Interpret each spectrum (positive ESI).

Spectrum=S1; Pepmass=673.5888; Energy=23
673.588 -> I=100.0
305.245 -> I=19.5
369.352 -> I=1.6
C45H78NaO2+; most likely C45H78O2 as [M+Na]+. No structure assigned. This scan alone may not settle the call. Confidence 0.76. RT = 12.3 min.
Annotated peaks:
  305.245 C18H34NaO2+
  369.352 C27H45+
  673.588 C45H78NaO2+ precursor

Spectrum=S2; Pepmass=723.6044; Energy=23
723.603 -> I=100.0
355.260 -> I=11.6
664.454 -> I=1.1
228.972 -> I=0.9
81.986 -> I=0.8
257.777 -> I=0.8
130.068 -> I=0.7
Probably CE 22:4, C49H80O2, as [M+Na]+. This ion alone may not settle the call. Confidence 0.75. RT = 12.3 min.
Annotated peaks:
  355.260 C22H36NaO2+
  723.603 C49H80NaO2+ precursor

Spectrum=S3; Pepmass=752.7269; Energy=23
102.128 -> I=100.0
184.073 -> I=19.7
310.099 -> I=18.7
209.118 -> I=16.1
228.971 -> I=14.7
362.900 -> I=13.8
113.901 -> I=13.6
Ion formula probably C51H94NO2+. This scan alone may not settle the call. Confidence 0.78. RT = 12.3 min

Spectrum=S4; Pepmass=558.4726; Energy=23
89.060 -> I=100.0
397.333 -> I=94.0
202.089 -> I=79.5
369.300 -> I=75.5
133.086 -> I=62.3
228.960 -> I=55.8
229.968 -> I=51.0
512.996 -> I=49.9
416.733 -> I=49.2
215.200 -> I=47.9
Ion formula probably C32H64NO6+. RT = 12.3 min

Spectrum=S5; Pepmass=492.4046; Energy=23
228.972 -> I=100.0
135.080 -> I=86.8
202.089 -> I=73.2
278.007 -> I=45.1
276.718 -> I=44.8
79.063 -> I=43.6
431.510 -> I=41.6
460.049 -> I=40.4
Ion formula probably C30H54NO4+. This scan alone may not settle the call. Much of the strong signal is not assigned to this ion. RT = 12.3 min

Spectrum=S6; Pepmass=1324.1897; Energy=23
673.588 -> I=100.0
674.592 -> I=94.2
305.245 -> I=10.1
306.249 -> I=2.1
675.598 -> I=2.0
Ion formula probably C90H156NaO4+. Much of the strong signal is not assigned to this ion. RT = 12.3 min

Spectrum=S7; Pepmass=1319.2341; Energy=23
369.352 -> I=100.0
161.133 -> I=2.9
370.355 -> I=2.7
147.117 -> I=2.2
Probably CE 18:1, C45H78O2, as [2M+NH4]+. This ion alone may not settle the call. Confidence 0.90. RT = 12.3 min.
Annotated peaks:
  369.352 C27H45+

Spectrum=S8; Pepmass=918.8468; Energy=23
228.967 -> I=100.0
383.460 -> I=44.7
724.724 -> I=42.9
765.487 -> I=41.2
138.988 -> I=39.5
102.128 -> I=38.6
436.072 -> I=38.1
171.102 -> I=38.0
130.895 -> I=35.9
Ion formula probably C58H112NO6+. RT = 12.3 min

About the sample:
Organism or sample type: Homo sapiens
MS platform: Thermo Orbitrap Exploris 240
Study design: Human fibroblasts were infected with HCMV or mock-infected and fed a deuterium-labeled LPC(17:0) tracer or ethanol vehicle. Lipids were extracted at 24, 48 and 72 hours post infection to measure PC synthesis via the Lands cycle.
This injection: strain: HFF-hTERT fibroblasts; treatment: HCMV infection (TB40/E-GFP); time: 24 hours post infection; material: cultured fibroblast cells
Data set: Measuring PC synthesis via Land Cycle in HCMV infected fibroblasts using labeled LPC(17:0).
